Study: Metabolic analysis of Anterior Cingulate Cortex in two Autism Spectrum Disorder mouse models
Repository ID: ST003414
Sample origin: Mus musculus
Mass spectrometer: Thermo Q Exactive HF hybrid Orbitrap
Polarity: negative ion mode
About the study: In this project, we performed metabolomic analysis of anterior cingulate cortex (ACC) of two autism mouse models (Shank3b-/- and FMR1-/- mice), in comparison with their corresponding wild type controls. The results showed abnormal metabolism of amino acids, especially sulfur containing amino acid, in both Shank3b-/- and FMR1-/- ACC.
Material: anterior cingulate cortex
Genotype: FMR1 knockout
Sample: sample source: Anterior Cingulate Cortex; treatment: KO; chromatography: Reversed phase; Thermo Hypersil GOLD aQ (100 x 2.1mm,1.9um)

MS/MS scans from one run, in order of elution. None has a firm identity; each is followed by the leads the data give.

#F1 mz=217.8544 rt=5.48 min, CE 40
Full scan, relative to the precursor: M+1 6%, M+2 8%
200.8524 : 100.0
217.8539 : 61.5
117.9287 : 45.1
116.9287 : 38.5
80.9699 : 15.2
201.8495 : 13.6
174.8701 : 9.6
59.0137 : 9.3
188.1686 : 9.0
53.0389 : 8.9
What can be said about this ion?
Reads as inorganic or metal-containing ion.

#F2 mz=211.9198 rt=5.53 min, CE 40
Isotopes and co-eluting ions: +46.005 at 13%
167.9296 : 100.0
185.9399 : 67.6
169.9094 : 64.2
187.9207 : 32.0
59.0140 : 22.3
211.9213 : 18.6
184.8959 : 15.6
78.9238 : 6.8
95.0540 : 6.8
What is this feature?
Reads as inorganic or metal-containing ion.

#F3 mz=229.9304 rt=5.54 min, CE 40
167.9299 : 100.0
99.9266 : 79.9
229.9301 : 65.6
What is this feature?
Reads as inorganic or metal-containing ion. A better scan would help confirm this.

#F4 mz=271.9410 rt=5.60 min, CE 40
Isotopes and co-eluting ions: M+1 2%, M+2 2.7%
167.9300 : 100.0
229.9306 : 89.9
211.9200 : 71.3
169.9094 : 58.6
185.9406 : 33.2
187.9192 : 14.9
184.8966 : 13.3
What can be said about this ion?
Reads as inorganic or metal-containing ion.

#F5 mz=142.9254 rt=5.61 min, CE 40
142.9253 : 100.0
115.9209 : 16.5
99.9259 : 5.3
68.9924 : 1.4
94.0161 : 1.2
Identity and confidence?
Ion formula probably C3BrN2-. A better scan would help confirm this.

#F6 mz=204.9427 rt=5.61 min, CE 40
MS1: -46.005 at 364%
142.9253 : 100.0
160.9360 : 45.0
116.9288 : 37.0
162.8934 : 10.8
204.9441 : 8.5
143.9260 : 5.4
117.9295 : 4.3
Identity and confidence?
Reads as inorganic or metal-containing ion.

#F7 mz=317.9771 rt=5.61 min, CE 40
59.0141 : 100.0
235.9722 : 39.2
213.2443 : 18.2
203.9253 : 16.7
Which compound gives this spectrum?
Probably not a sample metabolite as such: salt cluster ion, C6H11NO8PNaK-. A better scan would help confirm this.

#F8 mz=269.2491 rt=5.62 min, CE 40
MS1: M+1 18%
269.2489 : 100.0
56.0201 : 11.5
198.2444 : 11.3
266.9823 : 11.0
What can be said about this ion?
Composition C17H33O2-; not identified further.

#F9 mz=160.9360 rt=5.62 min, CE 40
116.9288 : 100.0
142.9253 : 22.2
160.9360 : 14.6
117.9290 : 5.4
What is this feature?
Reads as inorganic or metal-containing ion.

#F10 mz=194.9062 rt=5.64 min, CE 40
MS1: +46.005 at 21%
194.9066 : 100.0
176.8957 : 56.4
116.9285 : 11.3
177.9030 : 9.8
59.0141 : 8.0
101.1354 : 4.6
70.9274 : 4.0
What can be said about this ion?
Reads as inorganic or metal-containing ion.

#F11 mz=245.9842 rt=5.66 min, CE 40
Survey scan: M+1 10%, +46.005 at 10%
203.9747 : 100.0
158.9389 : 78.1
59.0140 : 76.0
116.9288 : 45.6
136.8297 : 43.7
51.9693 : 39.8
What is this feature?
Reads as inorganic or metal-containing ion.

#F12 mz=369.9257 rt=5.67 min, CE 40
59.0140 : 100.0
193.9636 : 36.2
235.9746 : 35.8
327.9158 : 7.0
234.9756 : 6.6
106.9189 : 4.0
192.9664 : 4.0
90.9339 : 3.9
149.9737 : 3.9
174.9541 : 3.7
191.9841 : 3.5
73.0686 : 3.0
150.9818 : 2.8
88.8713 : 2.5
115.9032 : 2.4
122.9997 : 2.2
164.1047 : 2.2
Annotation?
Reads as inorganic or metal-containing ion.

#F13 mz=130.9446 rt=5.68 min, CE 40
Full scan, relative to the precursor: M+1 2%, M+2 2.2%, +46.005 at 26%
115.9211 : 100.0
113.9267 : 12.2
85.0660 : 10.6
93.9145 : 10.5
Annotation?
Reads as inorganic or metal-containing ion.

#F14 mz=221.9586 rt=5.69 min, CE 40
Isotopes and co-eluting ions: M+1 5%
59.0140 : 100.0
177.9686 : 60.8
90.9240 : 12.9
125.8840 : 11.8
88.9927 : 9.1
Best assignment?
Precursor loses CO2 to 177.9686. No confident formula. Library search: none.

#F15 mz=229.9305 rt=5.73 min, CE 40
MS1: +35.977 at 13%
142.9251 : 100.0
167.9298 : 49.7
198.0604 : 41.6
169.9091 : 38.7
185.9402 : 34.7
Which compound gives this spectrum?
Reads as inorganic or metal-containing ion.

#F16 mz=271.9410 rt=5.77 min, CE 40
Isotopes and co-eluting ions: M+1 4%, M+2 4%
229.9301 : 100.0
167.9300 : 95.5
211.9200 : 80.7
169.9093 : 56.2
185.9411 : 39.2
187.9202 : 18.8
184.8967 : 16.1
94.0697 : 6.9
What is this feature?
Reads as inorganic or metal-containing ion.

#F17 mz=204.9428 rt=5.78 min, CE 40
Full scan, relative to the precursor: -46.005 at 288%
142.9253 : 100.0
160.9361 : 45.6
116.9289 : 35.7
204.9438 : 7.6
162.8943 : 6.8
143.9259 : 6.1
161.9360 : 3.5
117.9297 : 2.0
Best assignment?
Reads as inorganic or metal-containing ion.

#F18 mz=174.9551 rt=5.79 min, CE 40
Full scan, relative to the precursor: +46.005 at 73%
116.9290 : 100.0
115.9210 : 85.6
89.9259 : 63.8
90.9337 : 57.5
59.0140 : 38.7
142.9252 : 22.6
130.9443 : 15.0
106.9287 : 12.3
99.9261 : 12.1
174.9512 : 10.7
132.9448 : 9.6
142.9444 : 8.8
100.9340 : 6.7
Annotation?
Reads as inorganic or metal-containing ion.

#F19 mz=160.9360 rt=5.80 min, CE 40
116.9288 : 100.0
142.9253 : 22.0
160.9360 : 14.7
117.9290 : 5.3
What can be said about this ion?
Reads as inorganic or metal-containing ion.

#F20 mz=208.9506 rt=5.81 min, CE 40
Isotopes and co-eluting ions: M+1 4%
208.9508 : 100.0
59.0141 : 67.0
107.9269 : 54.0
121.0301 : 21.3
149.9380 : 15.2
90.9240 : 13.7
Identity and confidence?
Reads as inorganic or metal-containing ion.

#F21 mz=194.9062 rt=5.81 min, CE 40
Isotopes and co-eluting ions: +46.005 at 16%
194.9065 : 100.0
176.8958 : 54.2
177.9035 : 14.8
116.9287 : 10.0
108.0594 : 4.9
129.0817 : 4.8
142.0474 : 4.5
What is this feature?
Reads as inorganic or metal-containing ion.

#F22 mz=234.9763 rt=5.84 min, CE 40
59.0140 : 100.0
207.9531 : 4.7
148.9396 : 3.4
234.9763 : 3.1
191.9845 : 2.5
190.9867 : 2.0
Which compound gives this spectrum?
Candidate ion formulas, none certain: C6H4ClN2O6- 0.11. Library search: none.

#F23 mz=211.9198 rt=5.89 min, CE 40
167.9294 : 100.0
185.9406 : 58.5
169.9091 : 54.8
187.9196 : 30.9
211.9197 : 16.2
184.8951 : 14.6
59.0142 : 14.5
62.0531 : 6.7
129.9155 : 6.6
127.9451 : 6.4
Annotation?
Reads as inorganic or metal-containing ion.

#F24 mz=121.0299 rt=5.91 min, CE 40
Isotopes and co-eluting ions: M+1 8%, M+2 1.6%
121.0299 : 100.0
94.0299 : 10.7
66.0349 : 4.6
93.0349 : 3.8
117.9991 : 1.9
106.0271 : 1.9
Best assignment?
Ion C7H5O2-, likely [M-H]- of C7H6O2; structure open.

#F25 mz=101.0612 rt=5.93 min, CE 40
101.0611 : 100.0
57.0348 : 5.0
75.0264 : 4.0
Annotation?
Ion C5H9O2-, likely [M-H]- of C5H10O2; structure open. A better scan would help confirm this. The spectrum may be mixed.
Candidates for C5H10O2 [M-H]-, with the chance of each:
- isovalerate, CC(C)CC(=O)O: 0.26
- Pivalic acid, CC(C)(C)C(=O)O: 0.07
- other: 0.67
Peak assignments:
- 101.0611 = precursor
- 57.0348 = C3H5O- loss of C2H4O
